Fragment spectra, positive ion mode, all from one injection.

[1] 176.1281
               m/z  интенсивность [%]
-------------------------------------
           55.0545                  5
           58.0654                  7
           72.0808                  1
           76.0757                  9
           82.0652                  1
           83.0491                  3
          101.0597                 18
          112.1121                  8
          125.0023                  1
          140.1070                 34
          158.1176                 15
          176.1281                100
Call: Tentatively 5-(2-hydroxypropylamino)pentanoic acid, CC(O)CNCCCCC(=O)O (C8H17NO3, [M+H]+). Eluted at 3.7 min.
Candidates for C8H17NO3 [M+H]+, with the chance of each: 5-(2-hydroxypropylamino)pentanoic acid, CC(O)CNCCCCC(=O)O, p=65%; something else, p=35%
Fragment ions: 55.0545 C4H7+; 58.0654 C3H8N+; 76.0757 C3H10NO+; 83.0491 C5H7O+ loss of C3H11NO2; 101.0597 C5H9O2+ loss of C3H9NO; 112.1121 C7H14N+ loss of CH2O2 + H2O; 140.1070 C8H14NO+ loss of 2 H2O; 158.1176 C8H16NO2+ loss of H2O; 176.1281 C8H18NO3+ precursor

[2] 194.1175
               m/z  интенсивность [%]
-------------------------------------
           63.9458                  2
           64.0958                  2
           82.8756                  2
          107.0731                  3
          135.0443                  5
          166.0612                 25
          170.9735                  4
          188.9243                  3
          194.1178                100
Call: Best ion formula, uncertain: C11H16NO2+. This scan alone may not settle the call. Eluted at 3.7 min.

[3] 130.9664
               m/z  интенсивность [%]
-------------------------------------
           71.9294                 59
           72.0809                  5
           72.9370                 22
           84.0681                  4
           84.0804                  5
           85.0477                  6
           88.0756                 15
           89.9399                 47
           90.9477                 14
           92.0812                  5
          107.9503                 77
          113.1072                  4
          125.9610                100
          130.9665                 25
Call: Likely inorganic or metal-containing ion. Eluted at 3.7 min.

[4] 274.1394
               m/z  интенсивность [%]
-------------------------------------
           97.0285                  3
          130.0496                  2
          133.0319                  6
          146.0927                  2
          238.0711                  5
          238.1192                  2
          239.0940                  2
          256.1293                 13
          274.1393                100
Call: Best ion formula, uncertain: C11H20N3O5+. Eluted at 3.7 min.
Candidates for C11H19N3O5 [M+H]+, with the chance of each: 5,6,11-trideotetrodotoxin (3), CC1CC2C(O)NC(=N)NC23C(O)C(O)OC1C3O, p=22%; something else, p=78%
Fragment ions: 97.0285 C5H5O2+; 130.0496 C5H8NO3+; 146.0927 C5H12N3O2+; 238.1192 C11H16N3O3+ loss of 2 H2O; 256.1293 C11H18N3O4+ loss of H2O; 274.1393 C11H20N3O5+ precursor

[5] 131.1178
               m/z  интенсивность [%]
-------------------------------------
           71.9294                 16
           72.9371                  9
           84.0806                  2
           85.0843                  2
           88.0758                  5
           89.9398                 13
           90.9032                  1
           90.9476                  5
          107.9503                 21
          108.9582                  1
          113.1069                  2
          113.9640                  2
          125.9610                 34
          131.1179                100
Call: Composition C6H15N2O+; not identified further. Eluted at 3.7 min.

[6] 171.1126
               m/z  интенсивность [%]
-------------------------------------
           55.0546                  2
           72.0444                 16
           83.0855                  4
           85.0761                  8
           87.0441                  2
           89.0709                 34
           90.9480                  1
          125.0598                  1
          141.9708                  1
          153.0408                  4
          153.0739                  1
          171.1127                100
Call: C8H15N2O2+; most likely C8H14N2O2 as [M+H]+. No structure assigned. Eluted at 3.8 min.
Fragment ions: 55.0546 C4H7+; 72.0444 C3H6NO+ loss of C5H9NO; 83.0855 C6H11+ loss of C2H4N2O2; 85.0761 C4H9N2+ loss of C4H6O2; 87.0441 C4H7O2+ loss of C4H8N2; 89.0709 C3H9N2O+ loss of C5H6O; 171.1127 C8H15N2O2+ precursor

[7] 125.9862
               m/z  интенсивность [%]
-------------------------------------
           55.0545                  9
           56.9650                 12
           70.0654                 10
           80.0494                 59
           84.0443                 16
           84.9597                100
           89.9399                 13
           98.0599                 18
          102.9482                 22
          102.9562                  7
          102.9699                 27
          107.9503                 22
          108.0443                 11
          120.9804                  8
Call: Likely inorganic or metal-containing ion. Eluted at 3.8 min.

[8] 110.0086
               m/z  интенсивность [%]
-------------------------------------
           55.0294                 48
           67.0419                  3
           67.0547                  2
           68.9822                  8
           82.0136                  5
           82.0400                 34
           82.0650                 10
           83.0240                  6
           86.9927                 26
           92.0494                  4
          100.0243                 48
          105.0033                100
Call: Likely magnesium adduct ion: MgC3H4NO2+. Eluted at 3.8 min.

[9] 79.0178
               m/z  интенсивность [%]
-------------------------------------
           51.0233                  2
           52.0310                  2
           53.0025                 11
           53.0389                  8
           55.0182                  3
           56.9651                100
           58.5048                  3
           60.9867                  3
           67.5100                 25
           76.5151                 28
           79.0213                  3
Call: Composition C5H3O+; not identified further. This ion alone may not settle the call. Much of the strong signal is not assigned to this ion. Eluted at 3.8 min.

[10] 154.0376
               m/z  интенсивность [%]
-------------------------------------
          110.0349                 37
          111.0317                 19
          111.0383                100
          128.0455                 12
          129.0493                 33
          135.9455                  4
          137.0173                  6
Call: Mass differences fit HNCO to 111.0317. Fragments with one fitting formula: 110.0349 C4H4N3O+. Eluted at 3.8 min.

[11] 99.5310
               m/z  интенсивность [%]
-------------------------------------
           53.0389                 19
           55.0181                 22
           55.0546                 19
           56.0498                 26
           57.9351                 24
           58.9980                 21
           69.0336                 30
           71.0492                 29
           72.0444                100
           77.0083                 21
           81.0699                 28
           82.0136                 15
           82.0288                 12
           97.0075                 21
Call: Unassigned. Eluted at 3.8 min.

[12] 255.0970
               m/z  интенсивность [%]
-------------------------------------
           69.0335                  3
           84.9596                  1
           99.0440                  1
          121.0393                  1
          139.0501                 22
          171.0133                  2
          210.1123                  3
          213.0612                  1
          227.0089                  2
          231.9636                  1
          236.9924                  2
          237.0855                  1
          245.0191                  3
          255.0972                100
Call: Best ion formula, uncertain: C11H15N2O5+. Eluted at 3.8 min.
Fragment ions: 69.0335 C4H5O+; 99.0440 C5H7O2+; 121.0393 C6H5N2O+; 139.0501 C6H7N2O2+; 255.0972 C11H15N2O5+ precursor

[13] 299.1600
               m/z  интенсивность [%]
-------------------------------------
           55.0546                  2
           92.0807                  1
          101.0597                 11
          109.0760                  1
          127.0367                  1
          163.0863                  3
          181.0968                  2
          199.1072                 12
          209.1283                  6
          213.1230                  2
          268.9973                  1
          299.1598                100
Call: Candidate ion formulas, none certain: C14H23N2O5+ (score 0.88, explains 83%). Top candidate: [M+H]+ of C14H22N2O5. Under C14H23N2O5+: fragment formulas: 213.1230 C10H17N2O3+, 209.1283 C11H17N2O2+, 199.1072 C9H15N2O3+, 181.0968 C9H13N2O2+, 163.0863 C9H11N2O+, 109.0760 C6H9N2+, 101.0597 C5H9O2+, 55.0546 C4H7+. Eluted at 3.8 min.

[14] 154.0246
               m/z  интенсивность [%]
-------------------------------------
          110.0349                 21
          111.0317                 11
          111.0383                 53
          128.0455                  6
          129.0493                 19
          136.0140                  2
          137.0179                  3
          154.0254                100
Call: Best ion formula, uncertain: C5H4N3O3+. This spectrum alone may not be enough to confirm it. Eluted at 3.8 min.

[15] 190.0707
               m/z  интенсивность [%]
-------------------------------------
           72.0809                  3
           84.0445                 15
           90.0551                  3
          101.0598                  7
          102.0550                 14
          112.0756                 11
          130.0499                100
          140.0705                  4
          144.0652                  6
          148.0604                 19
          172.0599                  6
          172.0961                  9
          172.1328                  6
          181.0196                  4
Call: [M+H]+ of C7H11NO5, probably N-acetyl-dl-glutamic acid, CC(=O)NC(CCC(=O)O)C(=O)O. Class: Carboxylic acids and derivatives. Eluted at 3.8 min.
Candidates for C7H11NO5 [M+H]+, with the chance of each: N-acetyl-dl-glutamic acid, CC(=O)NC(CCC(=O)O)C(=O)O, p=85%; something else, p=15%
Fragment ions: 84.0445 C4H6NO+; 101.0598 C5H9O2+ loss of C2H3NO3; 102.0550 C4H8NO2+ loss of C3H4O3; 112.0756 C6H10NO+ loss of CH2O4; 130.0499 C5H8NO3+ (*CC(NC(C)=O)C(=O)O); 144.0652 C6H10NO3+ loss of CH2O2; 148.0604 C5H10NO4+ loss of C2H2O; 172.0599 C7H10NO4+ loss of H2O

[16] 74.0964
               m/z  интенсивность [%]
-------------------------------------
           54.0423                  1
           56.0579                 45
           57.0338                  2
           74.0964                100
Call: Composition C4H12N+; not identified further. Eluted at 3.8 min.

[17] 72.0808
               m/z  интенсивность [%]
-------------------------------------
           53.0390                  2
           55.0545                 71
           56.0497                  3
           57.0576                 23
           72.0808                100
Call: Composition C4H10N+; not identified further. Eluted at 3.8 min.
Fragment ions: 55.0545 C4H7+ loss of NH3; 56.0497 C3H6N+ loss of CH4; 72.0808 C4H10N+ precursor

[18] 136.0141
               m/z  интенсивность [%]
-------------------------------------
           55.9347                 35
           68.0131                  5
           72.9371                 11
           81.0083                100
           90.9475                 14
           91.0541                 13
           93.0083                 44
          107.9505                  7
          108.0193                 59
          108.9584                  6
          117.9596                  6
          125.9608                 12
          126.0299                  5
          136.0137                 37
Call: Mass differences fit CO to 108.0193, HNCO to 93.0083. Fragments with one fitting formula: 108.0193 C4H2N3O+. Eluted at 3.8 min.

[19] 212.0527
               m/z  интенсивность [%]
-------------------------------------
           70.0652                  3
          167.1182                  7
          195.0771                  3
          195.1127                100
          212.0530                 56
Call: Composition C7H11NNaO5+; not identified further. Much of the strong signal is not assigned to this ion. Eluted at 3.8 min.

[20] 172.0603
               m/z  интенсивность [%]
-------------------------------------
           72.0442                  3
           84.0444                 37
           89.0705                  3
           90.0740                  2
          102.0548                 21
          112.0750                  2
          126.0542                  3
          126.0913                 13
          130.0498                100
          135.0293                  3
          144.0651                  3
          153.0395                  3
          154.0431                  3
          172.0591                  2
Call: Tentatively N-acetyl-dl-glutamic acid, CC(=O)NC(CCC(=O)O)C(=O)O (C7H11NO5, [M+H-H2O]+). Class: Carboxylic acids and derivatives. Eluted at 3.8 min.
Candidates for C7H11NO5 [M+H-H2O]+, with the chance of each: N-acetyl-dl-glutamic acid, CC(=O)NC(CCC(=O)O)C(=O)O, p=64%; something else, p=36%
Fragment ions: 84.0444 C4H6NO+ loss of C3H4O3; 102.0548 C4H8NO2+ loss of C3H2O2; 130.0498 C5H8NO3+ loss of C2H2O; 172.0591 C7H10NO4+ precursor

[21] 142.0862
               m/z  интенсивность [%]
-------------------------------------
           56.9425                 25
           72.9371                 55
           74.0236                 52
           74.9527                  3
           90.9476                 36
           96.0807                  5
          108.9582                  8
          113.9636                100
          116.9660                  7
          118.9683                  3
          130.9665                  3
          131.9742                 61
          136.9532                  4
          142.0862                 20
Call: Best ion formula, uncertain: C7H12NO2+. Much of the strong signal is not assigned to this ion. Eluted at 3.8 min.

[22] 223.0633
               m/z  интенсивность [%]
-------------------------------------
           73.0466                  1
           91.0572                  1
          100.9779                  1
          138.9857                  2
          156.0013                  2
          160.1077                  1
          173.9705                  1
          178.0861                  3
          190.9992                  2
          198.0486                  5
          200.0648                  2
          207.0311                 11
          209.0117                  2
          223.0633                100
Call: Likely siloxane background ion. Eluted at 3.8 min.

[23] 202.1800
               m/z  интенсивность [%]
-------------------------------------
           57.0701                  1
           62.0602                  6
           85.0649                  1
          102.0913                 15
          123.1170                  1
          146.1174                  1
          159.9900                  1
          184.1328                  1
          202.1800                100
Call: [M+H]+ of C11H23NO2, probably 4-Hydroxy-1-(2-hydroxyethyl)-2,2,6,6-tetramethylpiperidine, CC1(C)CC(O)CC(C)(C)N1CCO. Class: Piperidines. Eluted at 3.9 min.
Candidates for C11H23NO2 [M+H]+, with the chance of each: 4-Hydroxy-1-(2-hydroxyethyl)-2,2,6,6-tetramethylpiperidine, CC1(C)CC(O)CC(C)(C)N1CCO, p=78%; 1-(2-hydroxyethyl)-2,2,5,6-tetramethylpiperidin-4-ol, CC1C(O)CC(C)(C)N(CCO)C1C, p=4%; 1-(2-hydroxyethyl)-2,2,5,5-tetramethylpiperidin-4-ol, CC1(C)CN(CCO)C(C)(C)CC1O, p=4%; something else, p=14%
Fragment ions: 62.0602 C2H8NO+; 85.0649 C5H9O+; 102.0913 C5H12NO+; 123.1170 C9H15+ loss of C2H9NO2; 146.1174 C7H16NO2+ loss of C4H8; 202.1800 C11H24NO2+ precursor

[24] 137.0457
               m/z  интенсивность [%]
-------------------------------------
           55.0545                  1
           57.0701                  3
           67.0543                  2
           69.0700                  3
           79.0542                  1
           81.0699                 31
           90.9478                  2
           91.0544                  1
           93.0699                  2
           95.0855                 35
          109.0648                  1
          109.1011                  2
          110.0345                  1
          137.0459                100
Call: C5H5N4O+; most likely C5H4N4O as [M+H]+. No structure assigned. Eluted at 3.9 min.

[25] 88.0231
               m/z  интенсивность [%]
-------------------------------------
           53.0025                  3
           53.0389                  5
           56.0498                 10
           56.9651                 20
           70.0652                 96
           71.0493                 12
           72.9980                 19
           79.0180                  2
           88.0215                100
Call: Fragments with one fitting formula: 56.0498 C3H6N+. Eluted at 3.9 min.

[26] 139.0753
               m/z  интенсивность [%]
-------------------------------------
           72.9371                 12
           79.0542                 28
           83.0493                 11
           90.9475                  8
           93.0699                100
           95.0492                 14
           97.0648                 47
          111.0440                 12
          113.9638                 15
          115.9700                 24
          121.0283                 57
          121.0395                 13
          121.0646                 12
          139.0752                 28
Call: Composition C8H11O2+; not identified further. This scan alone may not settle the call. Eluted at 3.9 min.
Fragment ions: 79.0542 C6H7+ loss of C2H4O2; 83.0493 C5H7O+ loss of C3H4O; 93.0699 C7H9+ loss of CH2O2; 95.0492 C6H7O+ loss of C2H4O; 97.0648 C6H9O+ loss of C2H2O; 111.0440 C6H7O2+ loss of C2H4; 121.0646 C8H9O+ loss of H2O; 139.0752 C8H11O2+ precursor

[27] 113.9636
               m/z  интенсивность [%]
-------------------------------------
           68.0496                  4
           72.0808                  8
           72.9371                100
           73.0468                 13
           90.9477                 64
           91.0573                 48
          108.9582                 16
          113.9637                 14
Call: Likely iron adduct ion: FeC2H4NO+. Eluted at 3.9 min.

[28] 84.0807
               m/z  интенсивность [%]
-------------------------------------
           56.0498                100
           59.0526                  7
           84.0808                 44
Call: C5H10N+; most likely C5H9N as [M+H]+. No structure assigned. This scan alone may not settle the call. Eluted at 3.9 min.
Candidates for C5H9N [M+H]+, with the chance of each: 2-Methylbutyronitrile, CCC(C)C#N, p=14%; 1-methyl-1-azaspiro[2.2]pentane, CN1CC12CC2, p=4%; N-ethylcyclopropen-1-amine, CCNC1=CC1, p=3%; something else, p=79%
Fragment ions: 56.0498 C3H6N+ loss of C2H4; 84.0808 C5H10N+ precursor

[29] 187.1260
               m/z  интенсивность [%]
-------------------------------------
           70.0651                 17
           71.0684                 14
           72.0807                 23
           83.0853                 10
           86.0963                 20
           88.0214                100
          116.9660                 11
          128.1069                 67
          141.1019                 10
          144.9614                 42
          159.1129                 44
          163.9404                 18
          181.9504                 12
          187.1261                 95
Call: Best ion formula, uncertain: C9H19N2S+. This scan alone may not settle the call. Eluted at 3.9 min.

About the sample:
Sample origin: Homo sapiens
Run details: extract: wet; treatment: vegan diet; method: LC-MS/MS positive, data-dependent MS2 setting IE0; material: stool
Title: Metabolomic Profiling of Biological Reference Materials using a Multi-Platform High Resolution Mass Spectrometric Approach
Tags: Metabolomics, Biofluid
Accession: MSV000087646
